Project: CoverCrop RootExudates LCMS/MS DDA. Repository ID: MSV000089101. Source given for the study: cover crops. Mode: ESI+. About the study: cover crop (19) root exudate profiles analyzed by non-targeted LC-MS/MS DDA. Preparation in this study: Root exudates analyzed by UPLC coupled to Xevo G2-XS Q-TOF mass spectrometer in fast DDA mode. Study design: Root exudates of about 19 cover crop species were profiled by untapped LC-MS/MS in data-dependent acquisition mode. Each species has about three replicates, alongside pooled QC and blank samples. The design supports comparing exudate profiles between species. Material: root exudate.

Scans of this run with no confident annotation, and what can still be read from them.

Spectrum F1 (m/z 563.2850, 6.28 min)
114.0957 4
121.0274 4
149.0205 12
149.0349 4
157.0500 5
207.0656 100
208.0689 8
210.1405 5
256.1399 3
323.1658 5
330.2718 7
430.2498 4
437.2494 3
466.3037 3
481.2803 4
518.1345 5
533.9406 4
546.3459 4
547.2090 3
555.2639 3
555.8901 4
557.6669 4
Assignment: Tentative composition C30H43O10+. Estimated probability 0.62.
Fragment ions: 323.1658 = C21H23O3+; 207.0656 = C11H11O4+; 157.0500 = C7H9O4+

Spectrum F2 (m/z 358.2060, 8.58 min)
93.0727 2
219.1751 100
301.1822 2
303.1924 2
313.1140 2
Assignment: Tentative composition C18H32NO4S+. Estimated probability 0.57.
Fragment ions: 219.1751 = C15H23O+ (C3H9NO3S lost)

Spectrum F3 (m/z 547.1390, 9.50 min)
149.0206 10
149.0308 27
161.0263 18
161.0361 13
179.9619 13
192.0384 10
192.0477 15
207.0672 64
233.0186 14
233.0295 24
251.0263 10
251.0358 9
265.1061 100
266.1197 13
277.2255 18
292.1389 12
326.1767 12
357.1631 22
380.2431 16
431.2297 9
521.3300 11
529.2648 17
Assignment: Tentative composition C25H26Cl2FN6O3+. Estimated probability 0.58.
Fragment ions: 292.1389 = C13H18N5O3+
Ranked candidates for C25H25Cl2FN6O3 [M+H]+: 0.21 CC(=O)c1nn(CC(=O)N2CC(F)CC2C(=O)NCC2CC2(Cl)Cl)c2ccc(-c3cnc(C)nc3)cc12; 0.79 other

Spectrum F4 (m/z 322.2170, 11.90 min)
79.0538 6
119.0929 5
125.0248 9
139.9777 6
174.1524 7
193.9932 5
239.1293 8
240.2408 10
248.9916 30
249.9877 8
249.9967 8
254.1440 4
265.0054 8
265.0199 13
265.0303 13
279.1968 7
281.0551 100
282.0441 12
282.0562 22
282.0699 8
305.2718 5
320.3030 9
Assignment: Likely siloxane background ion. This scan alone may not settle the call. Estimated probability 0.93.
